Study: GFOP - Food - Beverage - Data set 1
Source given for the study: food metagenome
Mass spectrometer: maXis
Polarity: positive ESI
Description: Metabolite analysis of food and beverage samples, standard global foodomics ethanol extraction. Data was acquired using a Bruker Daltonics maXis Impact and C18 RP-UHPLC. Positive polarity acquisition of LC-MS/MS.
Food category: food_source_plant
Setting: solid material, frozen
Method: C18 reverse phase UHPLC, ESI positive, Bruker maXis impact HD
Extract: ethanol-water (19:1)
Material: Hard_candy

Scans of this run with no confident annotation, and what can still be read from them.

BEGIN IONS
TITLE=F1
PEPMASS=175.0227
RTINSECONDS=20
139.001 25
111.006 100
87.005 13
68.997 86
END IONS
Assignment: Composition C6H7O6+; not identified further. Class: Carboxylic acids and derivatives. Estimated probability 1.00.
Ranked candidates: Citric acid, O=C(O)CC(O)(CC(=O)O)C(=O)O as [M+H-H2O]+ 0.30 | Aconitic acid, O=C(O)C=C(CC(=O)O)C(=O)O as [M+H]+ 0.11 | 3,4-dihydroxyhexa-2,4-dienedioic acid, O=C(O)C=C(O)C(O)=CC(=O)O as [M+H]+ 0.05 | not listed 0.54
Fragment ions: m/z 111.006 C5H3O3+ loss of CH2O2 + H2O | m/z 68.997 C3HO2+ loss of C3H6O4

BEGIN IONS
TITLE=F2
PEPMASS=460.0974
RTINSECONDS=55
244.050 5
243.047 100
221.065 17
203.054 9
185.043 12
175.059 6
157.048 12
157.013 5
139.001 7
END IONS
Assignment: No formula scored well. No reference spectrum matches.

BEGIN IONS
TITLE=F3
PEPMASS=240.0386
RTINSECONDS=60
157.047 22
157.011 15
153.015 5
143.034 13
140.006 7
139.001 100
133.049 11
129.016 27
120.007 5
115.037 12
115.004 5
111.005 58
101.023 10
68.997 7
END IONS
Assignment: Small ions: 101.023 C4H5O3+. No formula scored well. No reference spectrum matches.

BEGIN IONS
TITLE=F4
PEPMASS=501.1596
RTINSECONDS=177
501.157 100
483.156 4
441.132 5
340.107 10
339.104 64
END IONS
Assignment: Tentative composition C22H29O13+. Another ion of the same compound would help confirm this. Estimated probability 0.68.
Fragment ions: m/z 501.157 precursor | m/z 441.132 C20H25O11+ loss of C2H4O2 | m/z 339.104 C16H19O8+ loss of C6H10O5

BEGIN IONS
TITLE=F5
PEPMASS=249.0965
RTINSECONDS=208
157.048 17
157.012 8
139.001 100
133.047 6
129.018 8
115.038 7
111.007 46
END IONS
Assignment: C10H17O7+; most likely C10H16O7 as [M+H]+. No structure assigned. Much of the strong signal is not assigned to this ion.

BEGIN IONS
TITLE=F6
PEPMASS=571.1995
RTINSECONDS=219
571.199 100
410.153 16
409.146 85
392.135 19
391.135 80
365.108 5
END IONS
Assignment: Tentative composition C24H36NaO14+. Another ion of the same compound would help confirm this. Estimated probability 0.60.
Fragment ions: m/z 571.199 precursor | m/z 391.135 C18H24NaO8+ loss of C6H12O6

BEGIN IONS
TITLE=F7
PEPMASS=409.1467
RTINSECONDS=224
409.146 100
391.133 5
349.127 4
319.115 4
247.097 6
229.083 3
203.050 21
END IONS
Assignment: Tentative composition C18H26NaO9+. Another ion of the same compound would help confirm this. Estimated probability 0.60.
Fragment ions: m/z 409.146 precursor | m/z 391.133 C18H24NaO8+ loss of H2O | m/z 349.127 C18H21O7+ loss of H5NaO2 | m/z 319.115 C17H19O6+ loss of CH7NaO3 | m/z 203.050 C6H12NaO6+

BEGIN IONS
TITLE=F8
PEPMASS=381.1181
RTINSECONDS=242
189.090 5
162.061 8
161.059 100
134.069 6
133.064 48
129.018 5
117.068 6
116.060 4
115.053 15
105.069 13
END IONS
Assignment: C18H21O9+; most likely C18H22O10 as [M+H-H2O]+. No structure assigned. This scan alone may not settle the call. Estimated probability 0.87.
Ranked candidates for C18H22O10 [M+H-H2O]+: COc1cc(C=CC(=O)OC2C(O)OC(COC(C)=O)C(O)C2O)ccc1O (in silico) 0.12 | COc1cc(C=CC(=O)OC2C(O)OC(CO)C(O)C2OC(C)=O)ccc1O 0.04 | not listed 0.84
Fragment ions: m/z 189.090 C12H13O2+ loss of C6H8O7 | m/z 161.059 C10H9O2+ | m/z 133.064 C9H9O+ | m/z 129.018 C5H5O4+ | m/z 117.068 C9H9+ | m/z 115.053 C9H7+ | m/z 105.069 C8H9+

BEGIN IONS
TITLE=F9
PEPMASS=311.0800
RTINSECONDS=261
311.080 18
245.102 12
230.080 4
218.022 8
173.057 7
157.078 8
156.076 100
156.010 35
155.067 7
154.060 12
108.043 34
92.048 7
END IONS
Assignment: [M+H]+ of C12H14N4O4S, probably Sulfadimethoxine, COc1cc(NS(=O)(=O)c2ccc(N)cc2)nc(OC)n1. Estimated probability 0.79.
Ranked candidates for C12H14N4O4S [M+H]+: Sulfadimethoxine, COc1cc(NS(=O)(=O)c2ccc(N)cc2)nc(OC)n1 0.79 | sulphamoprine, COc1cc(OC)nc(NS(=O)(=O)c2ccc(N)cc2)n1 0.09 | Sulfadoxine, COc1ncnc(NS(=O)(=O)c2ccc(N)cc2)c1OC 0.05 | not listed 0.07
Fragment ions: m/z 311.080 precursor | m/z 245.102 C12H13N4O2+ loss of H2O2S | m/z 218.022 C6H8N3O4S+ from *S(=O)(=O)Nc1cc(OC)nc(OC)n1 | m/z 156.076 C6H10N3O2+ from *Nc1cc(OC)nc(OC)n1 | m/z 156.010 C6H6NO2S+ from *S(=O)(=O)c1ccc(N)cc1 | m/z 154.060 C6H8N3O2+ from *Nc1cc(OC)nc(OC)n1 | m/z 108.043 C6H6NO+ | m/z 92.048 C6H6N+ from *c1ccc(N)cc1

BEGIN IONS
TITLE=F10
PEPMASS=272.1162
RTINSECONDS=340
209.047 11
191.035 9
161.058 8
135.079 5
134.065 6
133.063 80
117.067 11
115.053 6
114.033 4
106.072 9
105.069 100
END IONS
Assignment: Small ions: 105.069 C8H9+. Formula candidates: C12H19ClN3O2+, score 0.19. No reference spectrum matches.

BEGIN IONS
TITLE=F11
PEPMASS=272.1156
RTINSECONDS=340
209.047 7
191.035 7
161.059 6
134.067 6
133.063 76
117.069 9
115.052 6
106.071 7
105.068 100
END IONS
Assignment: Small ions: 117.069 C9H9+. Formula candidates: C12H19ClN3O2+, score 0.19. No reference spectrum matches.

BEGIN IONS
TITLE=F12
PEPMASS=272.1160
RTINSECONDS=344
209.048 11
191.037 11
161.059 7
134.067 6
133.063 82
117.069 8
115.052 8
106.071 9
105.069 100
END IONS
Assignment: Small ions: 117.069 C9H9+, 105.069 C8H9+. Formula candidates: C9H22NO6S+, score 0.13. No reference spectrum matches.

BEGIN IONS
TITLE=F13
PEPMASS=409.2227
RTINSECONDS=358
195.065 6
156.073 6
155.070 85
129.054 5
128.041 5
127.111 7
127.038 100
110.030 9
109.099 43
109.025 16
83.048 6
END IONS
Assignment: Small ions: 155.070 C8H11O3+, 127.111 C8H15O+. No formula scored well. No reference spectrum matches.

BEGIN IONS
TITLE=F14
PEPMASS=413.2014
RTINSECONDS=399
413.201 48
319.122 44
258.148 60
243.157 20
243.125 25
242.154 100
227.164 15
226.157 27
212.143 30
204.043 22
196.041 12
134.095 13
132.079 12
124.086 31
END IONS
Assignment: Small ions: 134.095 C9H12N+. No formula scored well. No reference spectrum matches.

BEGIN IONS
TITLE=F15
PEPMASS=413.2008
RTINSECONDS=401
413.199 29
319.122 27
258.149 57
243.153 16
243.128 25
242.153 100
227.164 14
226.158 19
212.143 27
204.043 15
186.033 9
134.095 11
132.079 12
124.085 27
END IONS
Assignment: Small ions: 134.095 C9H12N+, 132.079 C9H10N+. No formula scored well. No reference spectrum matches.

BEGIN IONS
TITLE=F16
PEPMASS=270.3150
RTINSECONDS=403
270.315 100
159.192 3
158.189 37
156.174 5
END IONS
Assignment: [M]+ of C18H40N, probably Dimethyldioctylammonium, CCCCCCCC[N+](C)(C)CCCCCCCC. Estimated probability 0.83.
Ranked candidates for C18H40N [M]+: Dimethyldioctylammonium, CCCCCCCC[N+](C)(C)CCCCCCCC 0.83 | not listed 0.17
Fragment ions: m/z 270.315 precursor | m/z 158.189 C10H24N+ loss of C8H16 | m/z 156.174 C10H22N+ loss of C8H18

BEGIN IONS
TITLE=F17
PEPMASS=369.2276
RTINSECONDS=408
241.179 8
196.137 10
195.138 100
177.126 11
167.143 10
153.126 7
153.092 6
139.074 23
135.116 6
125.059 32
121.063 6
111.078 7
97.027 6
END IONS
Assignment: Small ions: 135.116 C10H15+, 125.059 C7H9O2+. No formula scored well. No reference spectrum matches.

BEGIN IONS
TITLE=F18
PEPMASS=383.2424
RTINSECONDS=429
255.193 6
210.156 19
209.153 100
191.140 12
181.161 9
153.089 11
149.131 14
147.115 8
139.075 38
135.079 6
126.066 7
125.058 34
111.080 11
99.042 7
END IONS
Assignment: Tentative composition C21H35O6+. Estimated probability 0.59.
Fragment ions: m/z 255.193 C15H27O3+ loss of C6H8O3 | m/z 191.140 C13H19O+ loss of C8H16O5 | m/z 153.089 C9H13O2+ | m/z 149.131 C11H17+ | m/z 147.115 C11H15+ | m/z 139.075 C8H11O2+ | m/z 135.079 C9H11O+ | m/z 125.058 C7H9O2+ | m/z 111.080 C7H11O+ | m/z 99.042 C5H7O2+

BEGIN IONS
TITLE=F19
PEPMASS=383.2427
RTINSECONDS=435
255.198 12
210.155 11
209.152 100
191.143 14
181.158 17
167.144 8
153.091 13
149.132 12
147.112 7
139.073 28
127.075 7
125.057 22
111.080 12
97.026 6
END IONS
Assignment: Small ions: 153.091 C9H13O2+, 127.075 C7H11O2+, 111.080 C7H11O+. No formula scored well. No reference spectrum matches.

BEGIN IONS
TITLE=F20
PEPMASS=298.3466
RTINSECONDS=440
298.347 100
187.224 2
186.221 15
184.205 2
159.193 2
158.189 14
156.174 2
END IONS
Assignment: Formula candidates: C20H44N+, score 0.86. Under C20H44N+: peaks explained: 186.221 C12H28N+, 184.205 C12H26N+, 158.189 C10H24N+, 156.174 C10H22N+. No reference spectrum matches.

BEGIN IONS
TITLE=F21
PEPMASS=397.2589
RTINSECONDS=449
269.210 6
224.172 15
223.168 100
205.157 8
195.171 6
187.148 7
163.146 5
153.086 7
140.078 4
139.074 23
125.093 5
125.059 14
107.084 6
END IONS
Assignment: Small ions: 125.059 C7H9O2+, 107.084 C8H11+. No formula scored well. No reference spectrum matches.

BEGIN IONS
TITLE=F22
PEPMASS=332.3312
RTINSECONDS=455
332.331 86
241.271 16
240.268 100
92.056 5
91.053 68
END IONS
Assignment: Formula candidates: C23H42N+, score 0.85. Under C23H42N+: assigned ions: 240.268 C16H34N+, 91.053 C7H7+. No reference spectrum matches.

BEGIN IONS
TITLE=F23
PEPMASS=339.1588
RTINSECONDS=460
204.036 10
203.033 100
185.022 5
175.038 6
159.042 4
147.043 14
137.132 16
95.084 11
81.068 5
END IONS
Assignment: [M+H]+ of C21H22O4; probably 8-geranyloxypsoralen, CC(C)=CCCC(C)=CCOc1c2occc2cc2ccc(=O)oc12 or a near isomer. Estimated probability 0.71.
Ranked candidates for C21H22O4 [M+H]+: 8-geranyloxypsoralen, CC(C)=CCCC(C)=CCOc1c2occc2cc2ccc(=O)oc12 0.26 | CC1=C(COc2c3occc3cc3ccc(=O)oc23)CC(C)(C)CC1 0.08 | not listed 0.66
Fragment ions: m/z 203.033 C11H7O4+ loss of C10H16 | m/z 175.038 C10H7O3+ loss of C11H16O | m/z 159.042 C10H7O2+ loss of C11H16O2 | m/z 147.043 C9H7O2+ loss of C12H16O2 | m/z 137.132 C10H17+ | m/z 95.084 C7H11+ | m/z 81.068 C6H9+

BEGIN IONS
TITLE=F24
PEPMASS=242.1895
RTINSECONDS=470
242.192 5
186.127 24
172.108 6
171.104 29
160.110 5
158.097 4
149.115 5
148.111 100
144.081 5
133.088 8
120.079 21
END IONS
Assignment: Formula candidates: C17H24N+, score 0.91. The first would be C17H23N as [M+H]+. Under C17H24N+: assigned ions: 186.127 C13H16N+, 160.110 C11H14N+, 148.111 C10H14N+, 120.079 C8H10N+. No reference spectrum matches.

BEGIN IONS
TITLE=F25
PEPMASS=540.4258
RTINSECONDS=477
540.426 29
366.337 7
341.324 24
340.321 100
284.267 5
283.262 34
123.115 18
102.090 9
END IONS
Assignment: Composition C31H58NO6+; not identified further.

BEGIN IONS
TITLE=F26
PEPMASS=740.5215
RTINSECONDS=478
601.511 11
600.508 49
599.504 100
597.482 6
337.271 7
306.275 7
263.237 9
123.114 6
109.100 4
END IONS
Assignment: Composition C41H75NO8P+; not identified further.

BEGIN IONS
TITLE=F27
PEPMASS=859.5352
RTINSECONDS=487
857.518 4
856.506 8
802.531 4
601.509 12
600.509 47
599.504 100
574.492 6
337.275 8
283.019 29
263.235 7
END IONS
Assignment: Composition C45H80O13P+; not identified further.

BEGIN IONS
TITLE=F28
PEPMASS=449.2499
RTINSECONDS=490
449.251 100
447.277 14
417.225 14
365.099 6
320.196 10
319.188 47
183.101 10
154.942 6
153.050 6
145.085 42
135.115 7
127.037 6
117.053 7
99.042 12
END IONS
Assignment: Small ions: 135.115 C10H15+, 117.053 C5H9O3+. No formula scored well. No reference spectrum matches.

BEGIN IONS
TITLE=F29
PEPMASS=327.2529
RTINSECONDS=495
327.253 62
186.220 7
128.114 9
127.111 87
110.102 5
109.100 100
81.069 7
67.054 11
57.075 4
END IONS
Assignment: Formula candidates: C19H35O4+, score 0.84. The first would be C19H34O4 as [M+H]+. Under C19H35O4+: fragment formulas: 127.111 C8H15O+, 109.100 C8H13+, 81.069 C6H9+, 67.054 C5H7+. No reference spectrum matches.
